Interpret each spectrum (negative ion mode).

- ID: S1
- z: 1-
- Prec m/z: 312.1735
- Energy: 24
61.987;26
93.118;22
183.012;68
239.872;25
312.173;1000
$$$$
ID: Best ion formula, uncertain: C17H27O3S-. What was isolated is the M+1 isotope of that ion. Retention time: 13.2 min.

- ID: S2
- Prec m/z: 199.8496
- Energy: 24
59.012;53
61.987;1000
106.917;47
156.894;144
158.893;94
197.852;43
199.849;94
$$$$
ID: Reads as inorganic or metal-containing ion. The spectrum may be mixed. Retention time: 13.2 min.

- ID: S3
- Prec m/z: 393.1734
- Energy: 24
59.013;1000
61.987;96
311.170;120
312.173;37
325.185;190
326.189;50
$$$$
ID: Best ion formula, uncertain: C19H30NaO5S-. Another ion of the same compound would help confirm this. Retention time: 13.2 min.
Annotated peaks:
  m/z 311.170 C17H27O3S- (C2H3NaO2 lost)
  m/z 59.013 C2H3O2-

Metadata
Source: Homo sapiens
Instrument: Thermo Q Exactive Orbitrap
Run details: genotype: IFITM3 overexpression; strain: K562; material: cultured cells; group: K562 Oe-IFITM3; chromatography: Reversed phase; ACQUITY UPLC HSS T3 (150 x 2.1mm,1.8um)
Study: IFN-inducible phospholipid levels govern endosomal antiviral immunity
